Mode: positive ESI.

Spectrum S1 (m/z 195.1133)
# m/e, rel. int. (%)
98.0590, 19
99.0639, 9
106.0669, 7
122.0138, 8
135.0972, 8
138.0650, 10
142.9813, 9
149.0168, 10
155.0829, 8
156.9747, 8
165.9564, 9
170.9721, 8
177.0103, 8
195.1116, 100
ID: Best ion formula, uncertain: C10H15N2O2+. A better scan would help confirm this. Observed at 1.0 min.

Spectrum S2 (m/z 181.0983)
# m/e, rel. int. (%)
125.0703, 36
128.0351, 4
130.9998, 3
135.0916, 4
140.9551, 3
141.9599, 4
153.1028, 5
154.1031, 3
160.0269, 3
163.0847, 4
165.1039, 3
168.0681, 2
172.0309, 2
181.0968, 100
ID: Precursor loses CO to 153.1028, CH2O2 to 135.0916. Main product ions: 153.1028 C8H13N2O+, 125.0703 C6H9N2O+. Best ion formula, uncertain: C9H13N2O2+. (p = 0.80). Observed at 2.6 min.

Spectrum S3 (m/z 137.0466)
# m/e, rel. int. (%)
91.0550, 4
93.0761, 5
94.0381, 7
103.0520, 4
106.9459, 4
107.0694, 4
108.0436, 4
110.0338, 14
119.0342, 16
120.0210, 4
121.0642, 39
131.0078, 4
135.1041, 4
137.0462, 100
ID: Precursor loses H2O to 119.0342, HCN to 110.0338. C5H5N4O+; most likely C5H4N4O as [M+H]+. No structure assigned. Observed at 0.3 min.

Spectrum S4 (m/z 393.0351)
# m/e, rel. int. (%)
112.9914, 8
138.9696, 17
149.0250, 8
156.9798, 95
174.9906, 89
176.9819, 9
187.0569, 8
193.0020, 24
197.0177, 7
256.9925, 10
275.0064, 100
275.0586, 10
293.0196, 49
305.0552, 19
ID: Tentative formulas, best first: C11H13N4O10S+, score 0.11; C12H14N2O11P+, score 0.08. Observed at 0.5 min.

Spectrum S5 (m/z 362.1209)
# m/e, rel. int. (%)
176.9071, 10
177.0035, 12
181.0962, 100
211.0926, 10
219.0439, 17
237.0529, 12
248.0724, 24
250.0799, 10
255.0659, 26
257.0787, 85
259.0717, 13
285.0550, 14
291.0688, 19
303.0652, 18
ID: Tentative formulas, best first: C17H20N3O4S+, score 0.09. Observed at 2.7 min.

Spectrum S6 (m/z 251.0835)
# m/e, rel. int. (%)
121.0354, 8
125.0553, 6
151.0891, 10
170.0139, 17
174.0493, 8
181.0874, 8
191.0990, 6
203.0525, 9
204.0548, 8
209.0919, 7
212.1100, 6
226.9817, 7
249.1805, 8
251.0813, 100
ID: Ion formula C10H16N2NaO2S+; adduct and structure open. This ion alone may not settle the call. Observed at 2.6 min.

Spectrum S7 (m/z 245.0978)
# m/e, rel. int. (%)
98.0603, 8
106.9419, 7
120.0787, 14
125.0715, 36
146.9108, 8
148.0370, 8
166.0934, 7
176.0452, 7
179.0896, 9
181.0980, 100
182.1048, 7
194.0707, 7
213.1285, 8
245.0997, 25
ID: C10H17N2O3S+; most likely C10H16N2O3S as [M+H]+. No structure assigned. A better scan would help confirm this. (p = 0.80). Observed at 0.7 min.
Candidates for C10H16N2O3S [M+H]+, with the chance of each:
- Cyclo(L-Pro-OMet), C[S+]([O-])CCC1NC(=O)C2CCCN2C1=O: 0.15
- none of these: 0.85

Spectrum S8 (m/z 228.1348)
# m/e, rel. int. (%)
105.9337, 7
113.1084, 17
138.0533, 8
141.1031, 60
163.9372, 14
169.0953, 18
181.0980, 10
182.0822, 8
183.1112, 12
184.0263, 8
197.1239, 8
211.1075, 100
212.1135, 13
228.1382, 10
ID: Precursor loses NH3 to 211.1075, CH3NO to 183.1112. C10H18N3O3+; most likely C10H17N3O3 as [M+H]+. No structure assigned. A better scan would help confirm this. (p = 0.84). Observed at 0.9 min.
Candidates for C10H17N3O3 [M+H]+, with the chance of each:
- Cordycedipeptide A, CCC(C)C1NC(=O)C(CC(N)=O)NC1=O: 0.35
- CC(C)CC1NC(=O)C(CC(N)=O)NC1=O: 0.18
- none of these: 0.47

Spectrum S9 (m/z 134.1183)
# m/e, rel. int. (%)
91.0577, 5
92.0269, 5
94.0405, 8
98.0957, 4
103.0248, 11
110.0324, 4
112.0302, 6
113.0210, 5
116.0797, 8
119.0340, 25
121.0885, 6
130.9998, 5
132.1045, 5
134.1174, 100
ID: Precursor loses 2 H2O to 98.0957. Best ion formula, uncertain: C6H16NO2+. Observed at 0.3 min.

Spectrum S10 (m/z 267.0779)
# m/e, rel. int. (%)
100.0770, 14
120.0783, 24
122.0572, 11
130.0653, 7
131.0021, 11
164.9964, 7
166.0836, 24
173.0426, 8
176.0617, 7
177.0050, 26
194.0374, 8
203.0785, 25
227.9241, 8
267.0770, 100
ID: Best ion formula, uncertain: C10H16N2NaO3S+. A better scan would help confirm this. (p = 0.67). Observed at 0.7 min.
Candidates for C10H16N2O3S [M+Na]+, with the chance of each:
- Cyclo(L-Pro-OMet), C[S+]([O-])CCC1NC(=O)C2CCCN2C1=O: 0.26
- none of these: 0.74

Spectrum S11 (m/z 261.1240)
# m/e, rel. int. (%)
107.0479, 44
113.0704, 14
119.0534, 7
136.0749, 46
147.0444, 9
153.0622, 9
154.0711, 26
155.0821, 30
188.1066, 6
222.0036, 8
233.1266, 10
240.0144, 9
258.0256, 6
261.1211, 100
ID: Precursor loses CO to 233.1266. Main product ions: 155.0821 C7H11N2O2+, 136.0749 C8H10NO+, 107.0479 C7H7O+. [M+H]+ of C14H16N2O3; a weak lead is cyclo(tyrosyl-prolyl), O=C1NC(Cc2ccc(O)cc2)C(=O)N2CCCC12 or something close to it. Likely class: Carboxylic acids and derivatives. (p = 0.58). Observed at 1.8 min.
Candidates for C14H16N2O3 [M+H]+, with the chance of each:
- cyclo(tyrosyl-prolyl), O=C1NC(Cc2ccc(O)cc2)C(=O)N2CCCC12: 0.58
- none of these: 0.42

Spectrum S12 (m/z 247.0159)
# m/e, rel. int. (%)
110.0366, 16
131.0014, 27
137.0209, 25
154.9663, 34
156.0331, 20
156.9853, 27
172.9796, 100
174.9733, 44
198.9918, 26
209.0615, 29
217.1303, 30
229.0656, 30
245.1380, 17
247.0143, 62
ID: Main product ions: 156.0331 C6H7ClN3+, 131.0014 C4H4ClN2O+. [M+H]+ of C8H8Cl2N4O; best candidate, uncertain: Guanoxabenz, N=C(NO)NN=Cc1c(Cl)cccc1Cl. Some main peaks are unassigned, so the spectrum may be mixed. Observed at 0.3 min.

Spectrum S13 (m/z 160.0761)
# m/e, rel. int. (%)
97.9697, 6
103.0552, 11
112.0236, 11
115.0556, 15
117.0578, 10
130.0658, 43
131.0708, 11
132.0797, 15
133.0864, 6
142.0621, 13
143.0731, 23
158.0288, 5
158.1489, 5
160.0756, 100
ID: Precursor loses CO to 132.0797, CH2O to 130.0658. Main product ions: 130.0658 C9H8N+, 115.0556 C9H7+. C10H10NO+; most likely C10H9NO as [M+H]+. No structure assigned. (p = 0.90). Observed at 0.7 min.
Candidates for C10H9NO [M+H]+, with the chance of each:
- quinolin-4-ylmethanol, OCc1ccnc2ccccc12: 0.10
- tiliquinol, Cc1ccc(O)c2ncccc12: 0.09
- 4-aminonaphthalen-1-ol, Nc1ccc(O)c2ccccc12: 0.04
- none of these: 0.77

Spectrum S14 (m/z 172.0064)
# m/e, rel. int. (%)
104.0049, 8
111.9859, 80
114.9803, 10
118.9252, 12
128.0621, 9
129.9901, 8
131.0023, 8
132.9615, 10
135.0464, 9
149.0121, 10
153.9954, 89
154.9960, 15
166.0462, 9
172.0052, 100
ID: Precursor loses H2O to 153.9954. C6H6NO3S+; most likely C6H5NO3S as [M+H]+. No structure assigned. A better scan would help confirm this. (p = 0.78). Observed at 1.9 min.
Candidates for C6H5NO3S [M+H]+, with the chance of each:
- 2-acetyl-1,3-thiazole-4-carboxylic acid, CC(=O)c1nc(C(=O)O)cs1: 0.31
- none of these: 0.69

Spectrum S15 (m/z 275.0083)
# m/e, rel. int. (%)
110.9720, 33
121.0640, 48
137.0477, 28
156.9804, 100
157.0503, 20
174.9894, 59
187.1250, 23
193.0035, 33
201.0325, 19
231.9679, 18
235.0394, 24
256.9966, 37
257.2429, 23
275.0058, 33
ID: Likely metal adduct ion. A better scan would help confirm this. (p = 0.82). Observed at 0.5 min.

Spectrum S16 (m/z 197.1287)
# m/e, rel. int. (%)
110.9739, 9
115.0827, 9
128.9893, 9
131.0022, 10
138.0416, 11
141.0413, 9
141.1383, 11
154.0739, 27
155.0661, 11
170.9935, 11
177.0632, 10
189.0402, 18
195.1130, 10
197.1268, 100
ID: Best ion formula, uncertain: C10H17N2O2+. Possibly formed in the source. Observed at 2.5 min.

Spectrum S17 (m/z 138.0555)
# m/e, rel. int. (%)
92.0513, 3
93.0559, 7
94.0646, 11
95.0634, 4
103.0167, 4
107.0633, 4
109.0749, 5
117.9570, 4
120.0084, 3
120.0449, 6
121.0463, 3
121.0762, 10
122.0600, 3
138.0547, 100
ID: Precursor loses H2O to 120.0449, H2O + NH3 to 103.0167, CO2 to 94.0646. Fragment formulas: 120.0449 C7H6NO+, 94.0646 C6H8N+. Ion formula C7H8NO2+; adduct and structure open. Observed at 0.9 min.

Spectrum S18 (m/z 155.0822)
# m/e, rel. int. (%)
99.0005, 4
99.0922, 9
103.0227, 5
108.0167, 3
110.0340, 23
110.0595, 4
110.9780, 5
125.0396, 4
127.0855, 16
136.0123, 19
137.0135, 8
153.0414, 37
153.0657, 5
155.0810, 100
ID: Precursor loses CO to 127.0855, CH3NO to 110.0595. Best ion formula, uncertain: C7H11N2O2+. A better scan would help confirm this. Observed at 0.5 min.

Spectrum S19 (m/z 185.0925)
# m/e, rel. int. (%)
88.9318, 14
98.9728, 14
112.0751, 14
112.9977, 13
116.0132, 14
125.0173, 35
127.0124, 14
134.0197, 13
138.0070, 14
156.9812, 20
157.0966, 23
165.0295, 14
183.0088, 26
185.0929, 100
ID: Precursor loses CO to 157.0966. Peaks explained: 157.0966 C7H13N2O2+, 127.0124 C4H3N2O3+, 112.9977 C3HN2O3+, 112.0751 C6H10NO+. Best ion formula, uncertain: C8H13N2O3+. Some main peaks are unassigned, so the spectrum may be mixed. Observed at 0.5 min.

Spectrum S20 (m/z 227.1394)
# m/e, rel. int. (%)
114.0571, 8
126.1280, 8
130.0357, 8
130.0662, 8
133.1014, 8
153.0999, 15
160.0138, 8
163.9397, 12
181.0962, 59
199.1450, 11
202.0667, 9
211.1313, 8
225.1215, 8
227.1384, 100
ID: Precursor loses CO to 199.1450, C2H6O to 181.0962. Ion formula C11H19N2O3+; adduct and structure open. A better scan would help confirm this. Observed at 2.3 min.

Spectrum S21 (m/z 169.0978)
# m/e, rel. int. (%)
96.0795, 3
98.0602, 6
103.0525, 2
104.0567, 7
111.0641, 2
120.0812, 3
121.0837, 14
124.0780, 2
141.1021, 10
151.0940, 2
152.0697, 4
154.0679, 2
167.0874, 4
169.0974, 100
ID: Precursor loses NH3 to 152.0697, CO to 141.1021. Fragments: 141.1021 C7H13N2O+, 98.0602 C5H8NO+. C8H13N2O2+; most likely C8H12N2O2 as [M+H]+. No structure assigned. Observed at 0.7 min.

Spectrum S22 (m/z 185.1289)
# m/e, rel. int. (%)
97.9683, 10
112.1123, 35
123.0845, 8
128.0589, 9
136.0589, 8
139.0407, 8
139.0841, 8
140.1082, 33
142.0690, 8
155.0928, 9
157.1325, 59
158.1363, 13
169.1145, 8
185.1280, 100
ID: Precursor loses CO to 157.1325. Peaks explained: 157.1325 C8H17N2O+, 140.1082 C8H14NO+, 112.1123 C7H14N+. Best ion formula, uncertain: C9H17N2O2+. (p = 0.59). Observed at 2.4 min.
Candidates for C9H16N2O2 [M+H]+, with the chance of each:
- 3-methyl-6-(2-methylpropyl)piperazine-2,5-dione, CC(C)CC1NC(=O)C(C)NC1=O: 0.09
- 3-[(2S)-Butan-2-yl]-6-methylpiperazine-2,5-dione, CCC(C)C1NC(=O)C(C)NC1=O: 0.05
- none of these: 0.86

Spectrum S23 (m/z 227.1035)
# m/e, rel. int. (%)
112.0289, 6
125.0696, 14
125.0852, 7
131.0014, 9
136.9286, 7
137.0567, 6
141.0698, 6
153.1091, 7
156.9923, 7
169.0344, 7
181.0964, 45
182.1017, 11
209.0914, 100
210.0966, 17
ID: Precursor loses H2O to 209.0914, CH2O2 to 181.0964. Fragments: 209.0914 C10H13N2O3+, 181.0964 C9H13N2O2+. C10H15N2O4+; most likely C10H14N2O4 as [M+H]+. No structure assigned. (p = 0.79). Observed at 0.8 min.

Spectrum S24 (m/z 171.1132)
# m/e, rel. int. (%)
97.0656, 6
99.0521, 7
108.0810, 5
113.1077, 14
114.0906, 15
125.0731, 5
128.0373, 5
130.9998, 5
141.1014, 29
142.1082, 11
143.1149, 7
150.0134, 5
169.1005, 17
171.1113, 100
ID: Precursor loses CH2O to 141.1014. Peaks explained: 141.1014 C7H13N2O+, 114.0906 C6H12NO+, 113.1077 C6H13N2+. C8H15N2O2+; most likely C8H14N2O2 as [M+H]+. No structure assigned. Observed at 1.4 min.

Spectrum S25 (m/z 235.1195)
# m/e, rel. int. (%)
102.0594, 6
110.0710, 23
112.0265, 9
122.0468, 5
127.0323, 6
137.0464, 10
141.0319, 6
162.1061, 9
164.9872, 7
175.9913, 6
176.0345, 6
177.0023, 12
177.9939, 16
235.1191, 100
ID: [M+H]+ of C11H14N4O2; best candidate, uncertain: Cyclo(his-pro), O=C1C(Cc2cnc[nH]2)N=C(O)C2CCCN12. Observed at 0.3 min.

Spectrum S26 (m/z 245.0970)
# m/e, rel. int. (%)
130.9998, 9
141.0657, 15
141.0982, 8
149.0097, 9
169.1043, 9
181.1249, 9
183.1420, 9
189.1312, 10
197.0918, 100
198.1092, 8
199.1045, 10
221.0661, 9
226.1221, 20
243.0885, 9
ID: Precursor loses CH4S to 197.0918. C10H17N2O3S+; most likely C10H16N2O3S as [M+H]+. No structure assigned. A better scan would help confirm this. (p = 0.82). Observed at 1.3 min.
Candidates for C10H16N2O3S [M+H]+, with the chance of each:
- CSCCC1NC(=O)C2CC(O)CN2C1=O: 0.48
- none of these: 0.52

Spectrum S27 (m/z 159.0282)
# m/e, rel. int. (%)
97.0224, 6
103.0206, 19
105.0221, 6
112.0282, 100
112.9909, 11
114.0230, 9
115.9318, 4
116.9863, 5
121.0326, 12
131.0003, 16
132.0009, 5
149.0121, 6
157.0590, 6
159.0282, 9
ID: Ion formula C5H4N4NaO+; adduct and structure open. This ion alone may not settle the call. Some main peaks are unassigned, so the spectrum may be mixed. Observed at 0.3 min.

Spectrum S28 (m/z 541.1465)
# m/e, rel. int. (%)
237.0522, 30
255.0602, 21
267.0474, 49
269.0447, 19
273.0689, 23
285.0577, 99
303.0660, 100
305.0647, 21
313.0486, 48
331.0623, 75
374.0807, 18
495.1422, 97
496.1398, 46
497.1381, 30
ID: Precursor loses CH2O2 to 495.1422. Tentative formulas, best first: C26H25N2O11+, score 0.16. Observed at 2.7 min.

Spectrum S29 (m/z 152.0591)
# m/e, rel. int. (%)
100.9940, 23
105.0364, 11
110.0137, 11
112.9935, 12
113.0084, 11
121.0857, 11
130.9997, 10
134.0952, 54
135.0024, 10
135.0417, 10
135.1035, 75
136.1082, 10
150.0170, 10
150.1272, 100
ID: Best ion formula, uncertain: C5H6N5O+. A better scan would help confirm this. Some main peaks are unassigned, so the spectrum may be mixed. Observed at 2.4 min.

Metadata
Organism or sample type: Lactobacillus fermentum
Instrument: maXis
Material: biofilm extract
Project: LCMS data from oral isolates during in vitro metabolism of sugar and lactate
